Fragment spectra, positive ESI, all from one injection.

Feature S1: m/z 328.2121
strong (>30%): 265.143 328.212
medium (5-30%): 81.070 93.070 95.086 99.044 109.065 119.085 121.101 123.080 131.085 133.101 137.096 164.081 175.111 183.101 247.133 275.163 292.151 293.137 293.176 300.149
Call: Neutral losses: H2O + NH3 to 293.176. Ion formula probably C17H30NO5+. Estimated probability 0.85. Eluted at 6.3 min.

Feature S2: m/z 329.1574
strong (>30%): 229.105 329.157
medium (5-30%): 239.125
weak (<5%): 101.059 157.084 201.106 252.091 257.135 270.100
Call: Assigned ions: 239.125 C11H20NaO4+, 229.105 C9H18NaO5+. Ion C14H26NaO7+, likely [M+Na]+ of C14H26O7; structure open. Likely class: Carboxylic acids and derivatives. Estimated probability 0.78. Eluted at 6.3 min.
Possible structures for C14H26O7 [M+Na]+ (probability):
13% CCOC(=O)CCOCCOCCOCCC(=O)OCC
87% none of these

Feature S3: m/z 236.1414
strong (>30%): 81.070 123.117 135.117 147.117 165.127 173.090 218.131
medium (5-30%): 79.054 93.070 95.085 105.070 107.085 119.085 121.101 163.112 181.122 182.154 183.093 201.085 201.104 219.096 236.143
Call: Neutral losses: H2O to 218.131, H2O + NH3 to 201.104. Ion formula probably C10H23NO3P+. This ion alone may not settle the call. Estimated probability 0.55. Eluted at 6.3 min.

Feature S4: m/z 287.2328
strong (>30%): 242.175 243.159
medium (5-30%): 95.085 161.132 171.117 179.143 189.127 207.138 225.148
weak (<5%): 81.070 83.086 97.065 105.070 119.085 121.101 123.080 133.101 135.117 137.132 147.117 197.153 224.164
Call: Neutral losses: C2H7N to 242.175. Ion formula probably C15H31N2O3+. This spectrum alone may not be enough to confirm it. Some main peaks are unassigned, so the spectrum may be mixed. Eluted at 6.5 min.

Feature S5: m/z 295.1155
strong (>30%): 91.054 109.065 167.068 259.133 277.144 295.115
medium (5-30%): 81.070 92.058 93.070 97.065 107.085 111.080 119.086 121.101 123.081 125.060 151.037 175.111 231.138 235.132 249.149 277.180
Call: Fragments: 167.068 C7H12NaO3+, 91.054 C7H7+. Ion formula probably C13H20NaO6+. Estimated probability 0.54. Eluted at 6.5 min.

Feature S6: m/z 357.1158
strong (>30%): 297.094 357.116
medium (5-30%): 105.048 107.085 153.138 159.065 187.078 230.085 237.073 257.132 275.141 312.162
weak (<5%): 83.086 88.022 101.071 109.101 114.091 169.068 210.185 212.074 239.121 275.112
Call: Neutral losses: C2H4O2 to 297.094. Main product ions: 297.094 C12H18NaO7+, 237.073 C10H14NaO5+, 159.065 C7H11O4+, 107.085 C8H11+. Ion formula probably C14H22NaO9+. Estimated probability 0.59. Eluted at 6.5 min.

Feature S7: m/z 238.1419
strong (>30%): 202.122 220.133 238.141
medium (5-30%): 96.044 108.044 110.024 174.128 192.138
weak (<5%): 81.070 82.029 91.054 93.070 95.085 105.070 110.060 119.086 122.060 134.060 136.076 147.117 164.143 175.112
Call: The ion is C11H21NNaO3+. This ion alone may not settle the call. Eluted at 6.5 min.

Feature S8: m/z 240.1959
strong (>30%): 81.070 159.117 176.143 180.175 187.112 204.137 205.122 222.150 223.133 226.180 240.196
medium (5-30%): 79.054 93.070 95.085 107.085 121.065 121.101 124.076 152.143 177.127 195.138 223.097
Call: Neutral losses: C2H7N to 195.138, C2H4O2 to 180.175. Ion formula probably C14H26NO2+. This ion alone may not settle the call. Estimated probability 0.69. Eluted at 6.6 min.

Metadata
Source given for the study: environmental samples
Instrument: Q Exactive
Preparation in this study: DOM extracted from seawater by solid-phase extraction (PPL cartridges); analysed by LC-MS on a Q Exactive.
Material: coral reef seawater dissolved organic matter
Method: Q Exactive LC-MS
Setting: coral reef
Extract: solid-phase extraction (PPL)
Data set: DOM - Curacao Coral Reef
Keywords: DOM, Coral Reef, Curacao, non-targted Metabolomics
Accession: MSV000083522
